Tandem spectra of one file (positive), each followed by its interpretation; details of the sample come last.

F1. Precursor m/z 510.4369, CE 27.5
peak_list = [(57.071,41,"C4H9+"),(59.050,100,"C3H7O+"),(69.071,6,"C5H9+"),(71.086,32,"C5H11+"),(73.066,7,"C4H9O+"),(83.086,4,"C6H11+"),(85.102,19,"C6H13+"),(89.060,43),(97.102,5,"C7H13+"),(99.118,4),(103.076,85,"C5H11O2+"),(117.091,3),(133.086,14),(147.102,29,"C7H15O3+"),(177.112,7),(285.279,6),(297.191,10,"C13H29O7+"),(510.436,19,"C27H60NO7+ (precursor)")]
Interpretation: Tentatively CCCCCCCCCCCCCCCOCCOCCOCCOCCOCCOCCO or a related isomer (C27H56O7, [M+NH4]+).
Ranked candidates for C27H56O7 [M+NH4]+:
  CCCCCCCCCCCCCCCOCCOCCOCCOCCOCCOCCO 0.35
  CCCCCCCCCCCCOCCOCCOCCOCCOCCOCCOC(C)C 0.05
  something else 0.60

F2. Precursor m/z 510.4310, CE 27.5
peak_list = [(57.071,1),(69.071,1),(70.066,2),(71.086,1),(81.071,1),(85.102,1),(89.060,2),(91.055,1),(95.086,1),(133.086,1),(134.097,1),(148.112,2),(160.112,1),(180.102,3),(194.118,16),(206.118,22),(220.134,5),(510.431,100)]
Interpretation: Candidate ion formulas, none certain: C34H56NO2+ (81% of fragment height). If C34H56NO2+: fragments: 220.134 C13H18NO2+, 206.118 C12H16NO2+, 194.118 C11H16NO2+, 180.102 C10H14NO2+, 160.112 C11H14N+, 148.112 C10H14N+, 134.097 C9H12N+, 95.086 C7H11+, 91.055 C7H7+, 85.102 C6H13+, 81.071 C6H9+, 71.086 C5H11+, 70.066 C4H8N+, 69.071 C5H9+, 57.071 C4H9+. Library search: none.

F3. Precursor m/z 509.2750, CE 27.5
peak_list = [(67.055,83,"C5H7+"),(79.055,81,"C6H7+"),(81.071,61,"C6H9+"),(83.050,39,"C5H7O+"),(91.055,49,"C7H7+"),(93.071,74,"C7H9+"),(107.050,79,"C7H7O+"),(121.102,56,"C9H13+"),(135.117,62,"C10H15+"),(145.101,67,"C11H13+"),(163.112,100,"C11H15O+"),(173.096,59,"C12H13O+"),(191.107,51,"C12H15O2+"),(209.118,50,"C12H17O3+"),(227.128,69,"C12H19O4+"),(265.144,95,"C15H21O4+"),(283.154,41,"C15H23O5+"),(509.276,46,"C27H41O9+ (precursor)")]
Interpretation: Tentative composition C27H41O9+.

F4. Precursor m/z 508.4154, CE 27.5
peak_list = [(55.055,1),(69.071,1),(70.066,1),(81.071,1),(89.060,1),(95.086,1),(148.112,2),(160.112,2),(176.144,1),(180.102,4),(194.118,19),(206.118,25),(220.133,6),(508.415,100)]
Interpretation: Candidate ion formulas, none certain: C34H54NO2+ (80% of fragment height). If C34H54NO2+: peaks explained: 220.133 C13H18NO2+, 206.118 C12H16NO2+, 194.118 C11H16NO2+, 180.102 C10H14NO2+, 160.112 C11H14N+, 148.112 C10H14N+, 81.071 C6H9+, 70.066 C4H8N+. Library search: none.

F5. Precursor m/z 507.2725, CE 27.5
peak_list = [(55.055,9,"C4H7+"),(67.055,30,"C5H7+"),(69.071,9,"C5H9+"),(72.082,100),(73.085,20),(79.055,18,"C6H7+"),(81.071,26,"C6H9+"),(91.055,11,"C7H7+"),(93.071,22,"C7H9+"),(95.086,23,"C7H11+"),(98.985,36,"H4O4P+"),(105.070,9,"C8H9+"),(107.086,12,"C8H11+"),(109.102,9,"C8H13+"),(135.117,9,"C10H15+"),(155.011,11,"C3H8O5P+"),(335.258,56,"C21H35O3+"),(338.277,17)]
Interpretation: Composition C24H44O9P+; not identified further. Likely class: Glycerophospholipids.

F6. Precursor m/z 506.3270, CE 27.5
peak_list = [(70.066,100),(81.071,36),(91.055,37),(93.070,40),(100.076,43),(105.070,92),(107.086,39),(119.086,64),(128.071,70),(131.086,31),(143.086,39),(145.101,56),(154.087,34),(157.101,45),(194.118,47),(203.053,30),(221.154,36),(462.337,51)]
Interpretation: By mass alone: 157.101 C12H13+, 154.087 C8H12NO2+, 145.101 C11H13+, 143.086 C11H11+, 131.086 C10H11+, 128.071 C6H10NO2+, 119.086 C9H11+, 107.086 C8H11+, 105.070 C8H9+, 100.076 C5H10NO+, 93.070 C7H9+, 91.055 C7H7+, 81.071 C6H9+. Often a marker: 91.055 (benzyl or tropylium); isomers are possible. No confident formula. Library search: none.

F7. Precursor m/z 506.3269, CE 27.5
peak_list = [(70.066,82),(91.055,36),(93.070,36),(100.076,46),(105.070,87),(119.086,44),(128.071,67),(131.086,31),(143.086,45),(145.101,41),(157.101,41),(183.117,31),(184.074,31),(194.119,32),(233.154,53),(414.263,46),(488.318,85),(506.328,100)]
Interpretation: Mass differences fit H2O to 488.318. By mass alone: 157.101 C12H13+, 145.101 C11H13+, 143.086 C11H11+, 131.086 C10H11+, 128.071 C6H10NO2+, 119.086 C9H11+, 105.070 C8H9+, 100.076 C5H10NO+, 93.070 C7H9+, 91.055 C7H7+. Often a marker: 91.055 (benzyl or tropylium); isomers are possible. No confident formula. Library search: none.

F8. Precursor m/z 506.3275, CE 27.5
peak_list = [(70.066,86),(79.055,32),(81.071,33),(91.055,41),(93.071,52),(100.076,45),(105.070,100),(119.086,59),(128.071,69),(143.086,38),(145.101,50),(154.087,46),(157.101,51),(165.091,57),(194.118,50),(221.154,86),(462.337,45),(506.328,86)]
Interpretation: By mass alone: 157.101 C12H13+, 154.087 C8H12NO2+, 145.101 C11H13+, 143.086 C11H11+, 128.071 C6H10NO2+, 119.086 C9H11+, 105.070 C8H9+, 100.076 C5H10NO+, 93.071 C7H9+, 91.055 C7H7+, 81.071 C6H9+. Often a marker: 91.055 (benzyl or tropylium); isomers are possible. No confident formula. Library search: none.

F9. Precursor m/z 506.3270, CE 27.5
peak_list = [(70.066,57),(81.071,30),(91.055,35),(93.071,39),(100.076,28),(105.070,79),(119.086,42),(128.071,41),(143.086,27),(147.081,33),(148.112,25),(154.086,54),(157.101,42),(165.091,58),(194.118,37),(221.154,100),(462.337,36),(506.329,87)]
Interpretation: Candidate ion formulas, none certain: C32H44NO4+ (90% of fragment height). If C32H44NO4+: assigned ions: 462.337 C31H44NO2+, 221.154 C14H21O2+, 194.118 C11H16NO2+, 165.091 C10H13O2+, 157.101 C12H13+, 154.086 C8H12NO2+, 148.112 C10H14N+, 147.081 C10H11O+, 143.086 C11H11+, 128.071 C6H10NO2+, 119.086 C9H11+, 105.070 C8H9+, 100.076 C5H10NO+, 93.071 C7H9+, 91.055 C7H7+, 81.071 C6H9+, 70.066 C4H8N+. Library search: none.

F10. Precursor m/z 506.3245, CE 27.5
peak_list = [(55.055,14,"C4H7+"),(57.034,8,"C3H5O+"),(67.055,31,"C5H7+"),(69.071,19,"C5H9+"),(72.082,65,"C4H10N+"),(79.055,9,"C6H7+"),(81.071,30,"C6H9+"),(83.086,10,"C6H11+"),(91.055,5,"C7H7+"),(93.070,9,"C7H9+"),(95.086,24,"C7H11+"),(97.102,4,"C7H13+"),(105.070,5,"C8H9+"),(107.086,5,"C8H11+"),(109.102,8,"C8H13+"),(121.101,3),(170.058,57,"C4H13NO4P+"),(337.274,100,"C21H37O3+")]
Interpretation: Tentatively CCCCCC=CCC=CCCCCCCCC(=O)OC(CO)COP(=O)(O)OCCN(C)C or a related isomer (C25H48NO7P, [M+H]+). Likely class: Glycerophospholipids.
Ranked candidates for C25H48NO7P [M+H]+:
  CCCCCC=CCC=CCCCCCCCC(=O)OC(CO)COP(=O)(O)OCCN(C)C 0.24
  CCCCCC=CCC=CCCCCCCCC(=O)OCC(O)COP(=O)(O)OCCN(C)C (in silico) 0.07
  something else 0.69

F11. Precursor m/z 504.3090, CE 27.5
peak_list = [(55.055,9,"C4H7+"),(57.034,9,"C3H5O+"),(67.055,37,"C5H7+"),(69.071,9,"C5H9+"),(72.082,69,"C4H10N+"),(79.055,19,"C6H7+"),(81.071,26,"C6H9+"),(83.086,4),(91.055,10,"C7H7+"),(93.071,20,"C7H9+"),(95.086,25,"C7H11+"),(105.071,5,"C8H9+"),(107.086,8,"C8H11+"),(109.102,8,"C8H13+"),(119.086,4,"C9H11+"),(121.101,7,"C9H13+"),(170.058,53,"C4H13NO4P+"),(335.258,100,"C21H35O3+")]
Interpretation: Tentatively CCC=CCC=CCC=CCCCCCCCC(=O)OCC(O)COP(=O)(O)OCCN(C)C or a related isomer (C25H46NO7P, [M+H]+).
Ranked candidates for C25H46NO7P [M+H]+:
  CCC=CCC=CCC=CCCCCCCCC(=O)OCC(O)COP(=O)(O)OCCN(C)C 0.32
  CCC=CCC=CCC=CCCCCCCCC(=O)OC(CO)COP(=O)(O)OCCN(C)C (in silico) 0.04
  something else 0.64

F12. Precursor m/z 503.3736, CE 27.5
peak_list = [(55.055,44,"C4H7+"),(57.071,17,"C4H9+"),(67.055,17,"C5H7+"),(69.071,43,"C5H9+"),(71.086,10,"C5H11+"),(79.055,17,"C6H7+"),(81.034,100,"C5H5O+"),(81.071,18,"C6H9+"),(83.086,50,"C6H11+"),(91.055,21,"C7H7+"),(95.050,25,"C6H7O+"),(97.102,32,"C7H13+"),(105.070,15,"C8H9+"),(111.117,13,"C8H15+"),(119.086,12,"C9H11+"),(175.112,11,"C12H15O+"),(193.123,38,"C12H17O2+"),(503.374,74,"C31H51O5+ (precursor)")]
Interpretation: Tentative composition C31H51O5+.

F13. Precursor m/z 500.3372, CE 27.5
peak_list = [(67.055,24,"C5H7+"),(79.055,22,"C6H7+"),(81.071,28,"C6H9+"),(95.086,26,"C7H11+"),(107.086,25,"C8H11+"),(109.101,47,"C8H13+"),(171.080,57,"C12H11O+"),(197.096,28,"C14H13O+"),(211.112,22,"C15H15O+"),(221.096,19,"C16H13O+"),(223.111,29),(261.128,35,"C19H17O+"),(263.144,25,"C19H19O+"),(401.249,22,"C28H33O2+"),(419.256,22),(437.267,30),(455.280,100,"C28H39O5+"),(500.337,86,"C30H46NO5+ (precursor)")]
Interpretation: Tentative composition C30H46NO5+.

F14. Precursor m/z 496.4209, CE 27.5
peak_list = [(57.071,41,"C4H9+"),(59.050,100,"C3H7O+"),(69.071,5,"C5H9+"),(71.086,34,"C5H11+"),(73.066,6,"C4H9O+"),(85.102,23,"C6H13+"),(89.060,54),(97.102,5,"C7H13+"),(103.076,82,"C5H11O2+"),(111.117,4),(117.091,4),(133.086,19),(147.102,30,"C7H15O3+"),(177.112,7),(271.263,6,"C17H35O2+"),(283.175,4),(297.191,10),(496.419,13,"C26H58NO7+ (precursor)")]
Interpretation: Tentative composition C26H58NO7+.
Ranked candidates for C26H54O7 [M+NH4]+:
  CCCCCCCCCCCCCOCCOCCOCCOCCOCCOCCOC 0.22
  3,6,9,12,15,18-Hexaoxadotriacontan-1-ol, CCCCCCCCCCCCCCOCCOCCOCCOCCOCCOCCO 0.04
  something else 0.74

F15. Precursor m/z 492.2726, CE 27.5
peak_list = [(67.055,25,"C5H7+"),(69.071,11,"C5H9+"),(71.086,17,"C5H11+"),(79.055,22,"C6H7+"),(81.071,27,"C6H9+"),(91.055,13,"C7H7+"),(93.071,25,"C7H9+"),(95.086,15,"C7H11+"),(99.081,14,"C6H11O+"),(105.071,13,"C8H9+"),(107.086,15,"C8H11+"),(109.102,9,"C8H13+"),(119.086,10,"C9H11+"),(121.102,11,"C9H13+"),(135.117,17,"C10H15+"),(179.143,36,"C12H19O+"),(277.217,23,"C18H29O2+"),(351.253,100,"C21H35O4+")]
Interpretation: Tentative composition C23H43NO8P+.

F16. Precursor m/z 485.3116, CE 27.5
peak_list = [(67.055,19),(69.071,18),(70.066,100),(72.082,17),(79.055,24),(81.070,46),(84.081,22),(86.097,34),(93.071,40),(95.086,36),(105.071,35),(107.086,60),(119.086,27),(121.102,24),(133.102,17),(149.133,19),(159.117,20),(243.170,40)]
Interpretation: By mass alone: 159.117 C12H15+, 149.133 C11H17+, 133.102 C10H13+, 121.102 C9H13+, 119.086 C9H11+, 107.086 C8H11+, 105.071 C8H9+, 95.086 C7H11+, 93.071 C7H9+, 86.097 C5H12N+, 84.081 C5H10N+, 81.070 C6H9+, 79.055 C6H7+. Often a marker: 84.081 (lysine or pipecolate immonium); isomers are possible. No confident formula. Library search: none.

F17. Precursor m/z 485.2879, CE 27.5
peak_list = [(57.034,5,"C3H5O+"),(57.071,22,"C4H9+"),(67.055,6,"C5H7+"),(69.070,4),(71.086,17,"C5H11+"),(81.071,6,"C6H9+"),(83.086,5,"C6H11+"),(85.102,10,"C6H13+"),(95.086,8,"C7H11+"),(98.985,19,"H4O4P+"),(109.101,4,"C8H13+"),(155.011,13,"C3H8O5P+"),(313.274,100,"C19H37O3+"),(449.268,7,"C22H42O7P+")]
Interpretation: Tentatively the lipid LPG 16:0 (C22H45O9P, [M+H]+).

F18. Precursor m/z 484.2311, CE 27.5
peak_list = [(60.082,15,"C3H10N+"),(71.074,6),(86.097,49,"C5H12N+"),(98.985,4,"H4O4P+"),(104.107,87,"C5H14NO+"),(125.000,27,"C2H6O4P+"),(184.074,100,"C5H15NO4P+"),(466.220,6,"C20H37NO9P+"),(484.231,22,"C20H39NO10P+ (precursor)")]
Interpretation: C20H39NO10P+; most likely C20H38NO10P as [M+H]+. No structure assigned.
Ranked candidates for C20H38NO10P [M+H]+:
  CCCCCC(=O)OCC(COP(=O)([O-])OCC[N+](C)(C)C)OC(=O)CCCCC(=O)O (in silico) 0.04
  CCCCCCC(=O)OCC(COP(=O)([O-])OCC[N+](C)(C)C)OC(=O)CCCC(=O)O (in silico) 0.04
  CCCCCC(=O)OC(COC(=O)CCCCC(=O)O)COP(=O)([O-])OCC[N+](C)(C)C (in silico) 0.03
  something else 0.89

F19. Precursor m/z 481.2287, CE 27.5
peak_list = [(67.055,31,"C5H7+"),(70.066,49,"C4H8N+"),(72.082,83,"C4H10N+"),(79.055,25,"C6H7+"),(81.071,20,"C6H9+"),(84.082,22,"C5H10N+"),(85.029,21,"C4H5O2+"),(85.065,23,"C5H9O+"),(86.097,99,"C5H12N+"),(91.055,20,"C7H7+"),(110.072,24,"C5H8N3+"),(120.081,65,"C8H10N+"),(121.102,24,"C9H13+"),(129.102,21,"C6H13N2O+"),(163.112,24,"C11H15O+"),(283.154,42,"C15H23O5+"),(301.165,100,"C15H25O6+"),(319.045,77)]
Interpretation: Tentative composition C22H33N4O8+. The call may need more than this one scan.
Ranked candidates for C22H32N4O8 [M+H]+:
  CC(C)CC(NC(=O)C(N)CC(=O)O)C(=O)NC(Cc1ccc(O)cc1)C(=O)NC(C)C(=O)O (in silico) 0.06
  CCC(C)C(NC(=O)C(N)CC(=O)O)C(=O)NC(Cc1ccc(O)cc1)C(=O)NC(C)C(=O)O (in silico) 0.04
  something else 0.90

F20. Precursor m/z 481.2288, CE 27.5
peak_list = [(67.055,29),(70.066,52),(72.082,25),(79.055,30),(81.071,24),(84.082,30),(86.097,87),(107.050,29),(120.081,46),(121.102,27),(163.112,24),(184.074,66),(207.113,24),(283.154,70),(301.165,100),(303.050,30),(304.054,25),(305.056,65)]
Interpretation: Mass differences fit C6H12O6 to 301.165. By mass alone: 121.102 C9H13+, 120.081 C8H10N+, 107.050 C7H7O+, 86.097 C5H12N+, 84.082 C5H10N+, 81.071 C6H9+, 79.055 C6H7+, 72.082 C4H10N+. Often a marker: 120.081 (phenylalanine immonium), 84.082 (lysine or pipecolate immonium); isomers are possible. No confident formula. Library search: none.

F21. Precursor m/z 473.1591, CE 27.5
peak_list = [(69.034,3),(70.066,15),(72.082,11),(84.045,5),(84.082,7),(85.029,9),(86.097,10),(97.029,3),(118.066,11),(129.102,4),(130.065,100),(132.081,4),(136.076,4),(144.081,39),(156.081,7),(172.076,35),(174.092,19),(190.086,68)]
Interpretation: By mass alone: 156.081 C11H10N+, 144.081 C10H10N+, 130.065 C9H8N+, 118.066 C8H8N+, 86.097 C5H12N+, 85.029 C4H5O2+. Often a marker: 130.065 (indole methylene); isomers are possible. Candidate ion formulas, none certain: C20H29N2O9S+ (84% of fragment height). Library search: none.

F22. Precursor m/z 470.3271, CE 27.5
peak_list = [(67.055,20,"C5H7+"),(81.071,25,"C6H9+"),(95.086,27,"C7H11+"),(107.086,22,"C8H11+"),(109.102,57,"C8H13+"),(137.096,19,"C9H13O+"),(143.086,20,"C11H11+"),(155.107,25,"C9H15O2+"),(171.081,100,"C12H11O+"),(184.074,26,"C9H12O4+•"),(197.096,22,"C14H13O+"),(211.111,21),(225.128,20,"C16H17O+"),(265.159,25,"C19H21O+"),(267.175,32,"C19H23O+"),(403.263,33,"C28H35O2+"),(421.274,20,"C28H37O3+"),(439.285,83,"C28H39O4+")]
Interpretation: Tentative composition C29H44NO4+.

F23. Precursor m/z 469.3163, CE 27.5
peak_list = [(81.071,100,"C6H9+"),(85.029,75,"C4H5O2+"),(93.070,53,"C7H9+"),(95.086,58,"C7H11+"),(105.070,37,"C8H9+"),(107.086,63,"C8H11+"),(109.102,67,"C8H13+"),(119.086,46,"C9H11+"),(121.102,45,"C9H13+"),(123.117,40,"C9H15+"),(127.112,55,"C8H15O+"),(133.101,34,"C10H13+"),(135.117,42,"C10H15+"),(147.117,31,"C11H15+"),(149.132,34,"C11H17+"),(161.133,28,"C12H17+"),(203.179,32,"C15H23+"),(289.254,61,"C20H33O+")]
Interpretation: C26H45O7+; most likely C26H44O7 as [M+H]+. No structure assigned. Likely class: Prenol lipids.

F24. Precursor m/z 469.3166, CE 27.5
peak_list = [(67.055,30,"C5H7+"),(71.050,32,"C4H7O+"),(79.055,29,"C6H7+"),(81.071,100,"C6H9+"),(85.029,60,"C4H5O2+"),(93.071,49,"C7H9+"),(95.086,69,"C7H11+"),(105.070,46,"C8H9+"),(107.086,65,"C8H11+"),(109.102,73,"C8H13+"),(119.086,52,"C9H11+"),(121.102,41,"C9H13+"),(127.112,48,"C8H15O+"),(133.101,28,"C10H13+"),(145.101,29,"C11H13+"),(147.118,37,"C11H15+"),(149.133,29,"C11H17+"),(203.180,31,"C15H23+")]
Interpretation: C26H45O7+; most likely C26H44O7 as [M+H]+. No structure assigned.

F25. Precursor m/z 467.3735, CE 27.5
peak_list = [(55.055,12,"C4H7+"),(57.071,34,"C4H9+"),(67.055,100,"C5H7+"),(69.071,9,"C5H9+"),(71.086,25,"C5H11+"),(81.071,28,"C6H9+"),(83.086,14,"C6H11+"),(85.102,12,"C6H13+"),(91.055,5,"C7H7+"),(93.070,4,"C7H9+"),(95.086,26,"C7H11+"),(97.102,5,"C7H13+"),(109.102,78,"C8H13+"),(119.086,5,"C9H11+"),(155.107,6,"C9H15O2+"),(173.117,25,"C9H17O3+"),(239.237,8,"C16H31O+"),(467.373,70,"C28H51O5+ (precursor)")]
Interpretation: Tentative composition C28H51O5+.

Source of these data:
Species named by the depositors: Lycium chinense
Instrument: Q Exactive
Dataset: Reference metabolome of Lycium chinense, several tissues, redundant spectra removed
